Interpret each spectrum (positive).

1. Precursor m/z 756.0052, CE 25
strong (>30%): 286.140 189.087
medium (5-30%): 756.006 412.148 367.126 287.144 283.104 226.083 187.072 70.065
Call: Low-mass fragments fit 70.065 C4H8N+. Possible markers: 70.065 (proline immonium).

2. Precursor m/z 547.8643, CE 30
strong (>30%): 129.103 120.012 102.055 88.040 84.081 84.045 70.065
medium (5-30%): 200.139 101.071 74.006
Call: Low-mass fragments fit 129.103 C6H13N2O+, 102.055 C4H8NO2+, 101.071 C4H9N2O+, 88.040 C3H6NO2+, 84.081 C5H10N+, 84.045 C4H6NO+, 70.065 C4H8N+. Possible markers: 84.081 (lysine or pipecolate immonium), 84.045 (glutamate or glutamine fragment), 70.065 (proline immonium).

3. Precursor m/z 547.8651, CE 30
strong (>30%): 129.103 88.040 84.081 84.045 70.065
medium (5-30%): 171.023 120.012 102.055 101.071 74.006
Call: Low-mass fragments fit 129.103 C6H13N2O+, 102.055 C4H8NO2+, 101.071 C4H9N2O+, 88.040 C3H6NO2+, 84.081 C5H10N+, 84.045 C4H6NO+, 70.065 C4H8N+. Possible markers: 84.081 (lysine or pipecolate immonium), 84.045 (glutamate or glutamine fragment), 70.065 (proline immonium).

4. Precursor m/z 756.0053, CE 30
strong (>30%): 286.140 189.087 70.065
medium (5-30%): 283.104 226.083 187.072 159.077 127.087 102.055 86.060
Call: Low-mass fragments fit 159.077 C6H11N2O3+, 127.087 C6H11N2O+, 102.055 C4H8NO2+, 86.060 C4H8NO+, 70.065 C4H8N+. Possible markers: 70.065 (proline immonium).

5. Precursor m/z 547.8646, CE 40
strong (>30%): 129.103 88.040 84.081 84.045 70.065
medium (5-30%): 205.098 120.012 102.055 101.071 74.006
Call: Low-mass fragments fit 129.103 C6H13N2O+, 102.055 C4H8NO2+, 101.071 C4H9N2O+, 88.040 C3H6NO2+, 84.081 C5H10N+, 84.045 C4H6NO+, 70.065 C4H8N+. Possible markers: 84.081 (lysine or pipecolate immonium), 84.045 (glutamate or glutamine fragment), 70.065 (proline immonium).

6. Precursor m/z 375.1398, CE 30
strong (>30%): 182.081 [C9H12NO3+ loss of C6H11NO6]
medium (5-30%): 183.085 108.044 [C6H6NO+]
Call: Tentatively COc1cc(NC(C)=O)ccc1OC1OC(C(=O)O)C(O)C(O)C1O or a related isomer (C15H19NO9, [M+NH4]+). Class: Organooxygen compounds. (p = 0.63).
Chance of each structure for C15H19NO9 [M+NH4]+: 0.63 COc1cc(NC(C)=O)ccc1OC1OC(C(=O)O)C(O)C(O)C1O; 0.05 COc1ccc(NC(C)=O)cc1OC1OC(C(=O)O)C(O)C(O)C1O (in silico); 0.32 something else

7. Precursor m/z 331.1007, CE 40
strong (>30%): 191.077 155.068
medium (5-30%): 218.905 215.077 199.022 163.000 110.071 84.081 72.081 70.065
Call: Neutral losses: C6H8O6 to 155.068. Low-mass fragments fit 110.071 C5H8N3+, 84.081 C5H10N+, 72.081 C4H10N+, 70.065 C4H8N+.

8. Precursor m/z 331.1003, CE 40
strong (>30%): 155.068 [C6H12NaO3+ loss of C6H8O6]
medium (5-30%): 224.951 199.021 [C6H8NaO6+ loss of C6H12O3] 191.076 173.066 110.071 84.081 70.065
weak (<5%): 180.994 72.081
Call: C12H20NaO9+; most likely C12H20O9 as [M+Na]+. No structure assigned. This scan alone may not settle the call. (p = 0.93).

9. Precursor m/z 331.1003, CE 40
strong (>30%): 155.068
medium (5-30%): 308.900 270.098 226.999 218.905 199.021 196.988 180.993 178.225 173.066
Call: Ion formula C12H20NaO9+; adduct and structure open. This scan alone may not settle the call. Much of the strong signal is not assigned to this ion.

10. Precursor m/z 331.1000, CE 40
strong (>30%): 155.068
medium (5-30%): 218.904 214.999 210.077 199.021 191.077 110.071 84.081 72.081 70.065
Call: Neutral losses: C6H8O6 to 155.068. Low-mass fragments fit 110.071 C5H8N3+, 84.081 C5H10N+, 72.081 C4H10N+, 70.065 C4H8N+. Ranked ion formulas (unconfirmed): C10H15N6O7+ (61% of fragment height).

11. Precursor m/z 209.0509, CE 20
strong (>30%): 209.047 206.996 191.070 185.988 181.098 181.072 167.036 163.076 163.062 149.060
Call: Not annotated.

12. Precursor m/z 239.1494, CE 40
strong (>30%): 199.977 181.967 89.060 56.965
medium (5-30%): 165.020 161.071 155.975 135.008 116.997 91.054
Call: Low-mass fragments fit 89.060 C4H9O2+. Possible markers: 89.060 (polyethylene glycol unit).

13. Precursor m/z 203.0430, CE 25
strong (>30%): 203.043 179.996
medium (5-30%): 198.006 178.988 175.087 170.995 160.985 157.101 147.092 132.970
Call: Not annotated.

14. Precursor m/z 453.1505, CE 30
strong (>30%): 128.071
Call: Low-mass fragments fit 128.071 C6H10NO2+. Ranked ion formulas (unconfirmed): C20H25N2O10+ (92% of fragment height). The first would be C20H24N2O10 as [M+H]+.

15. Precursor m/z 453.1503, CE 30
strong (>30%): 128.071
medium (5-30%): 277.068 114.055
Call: Low-mass fragments fit 128.071 C6H10NO2+, 114.055 C5H8NO2+.

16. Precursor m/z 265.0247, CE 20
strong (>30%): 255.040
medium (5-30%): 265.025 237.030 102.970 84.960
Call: Neutral losses: CO to 237.030, C6H12O6 to 84.960.

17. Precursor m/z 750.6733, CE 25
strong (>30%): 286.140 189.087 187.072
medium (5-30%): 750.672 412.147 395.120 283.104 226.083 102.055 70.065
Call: Low-mass fragments fit 102.055 C4H8NO2+, 70.065 C4H8N+. Possible markers: 70.065 (proline immonium).

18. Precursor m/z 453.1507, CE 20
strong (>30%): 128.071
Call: Low-mass fragments fit 128.071 C6H10NO2+. Ranked ion formulas (unconfirmed): C20H25N2O10+ (92% of fragment height). The first would be C20H24N2O10 as [M+H]+.

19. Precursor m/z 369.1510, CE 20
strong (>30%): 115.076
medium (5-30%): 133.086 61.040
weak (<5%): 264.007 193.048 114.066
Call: Low-mass fragments fit 133.086 C6H13O3+, 115.076 C6H11O2+. Possible markers: 133.086 (polyethylene glycol unit).

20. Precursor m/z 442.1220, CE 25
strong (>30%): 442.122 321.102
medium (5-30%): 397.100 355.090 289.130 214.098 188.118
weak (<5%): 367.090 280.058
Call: Neutral losses: CH3NO to 397.100.

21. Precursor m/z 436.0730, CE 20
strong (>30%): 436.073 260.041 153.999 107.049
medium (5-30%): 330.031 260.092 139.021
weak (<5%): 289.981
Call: Neutral losses: C6H8O6 to 260.041. Low-mass fragments fit 107.049 C7H7O+. Ranked ion formulas (unconfirmed): C16H22NO9S2+ (82% of fragment height).

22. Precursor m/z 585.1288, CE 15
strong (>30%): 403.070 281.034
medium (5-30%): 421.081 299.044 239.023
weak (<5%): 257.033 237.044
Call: Ranked ion formulas (unconfirmed): C25H29O14S+ (94% of fragment height).

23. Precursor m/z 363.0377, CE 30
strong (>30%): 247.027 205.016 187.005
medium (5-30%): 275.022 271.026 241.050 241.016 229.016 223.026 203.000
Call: Neutral losses: C6H8O6 to 187.005. Ranked ion formulas (unconfirmed): C15H12N2O7P+ (90% of fragment height).

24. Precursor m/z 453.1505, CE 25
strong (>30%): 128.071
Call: Low-mass fragments fit 128.071 C6H10NO2+. Ranked ion formulas (unconfirmed): C20H25N2O10+ (92% of fragment height). The first would be C20H24N2O10 as [M+H]+.

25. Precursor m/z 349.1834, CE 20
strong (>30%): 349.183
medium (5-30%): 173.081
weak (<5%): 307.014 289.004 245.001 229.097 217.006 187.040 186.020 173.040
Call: No confident match or formula.

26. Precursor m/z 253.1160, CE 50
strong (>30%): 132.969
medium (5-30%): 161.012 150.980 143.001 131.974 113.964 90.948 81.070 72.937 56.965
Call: Tentative composition C10H18N2NaO4+. This scan alone may not settle the call. Much of the strong signal is not assigned to this ion.

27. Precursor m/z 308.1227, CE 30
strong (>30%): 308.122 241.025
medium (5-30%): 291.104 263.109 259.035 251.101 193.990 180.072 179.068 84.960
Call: Ion formula C12H19N3NaO5+; adduct and structure open. This ion alone may not settle the call.

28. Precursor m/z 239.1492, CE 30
strong (>30%): 89.060 [C4H9O2+ loss of C6H14O4]
medium (5-30%): 134.096 133.086 [C6H13O3+ loss of C4H10O3] 84.081
weak (<5%): 116.998 70.065
Call: Tentatively pentaethylene glycol, OCCOCCOCCOCCOCCO or a related isomer (C10H22O6, [M+H]+). Class: Organooxygen compounds. (p = 0.57).
Chance of each structure for C10H22O6 [M+H]+: 0.43 pentaethylene glycol, OCCOCCOCCOCCOCCO; 0.57 something else

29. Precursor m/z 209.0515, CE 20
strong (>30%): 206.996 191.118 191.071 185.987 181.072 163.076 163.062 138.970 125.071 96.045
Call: Unknown.

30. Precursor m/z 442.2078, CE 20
strong (>30%): 58.065 [C3H8N+]
medium (5-30%): 442.208 [precursor]
Call: Tentative composition C21H32NO9+. (p = 0.66).

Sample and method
Study organism: Homo sapiens
Study: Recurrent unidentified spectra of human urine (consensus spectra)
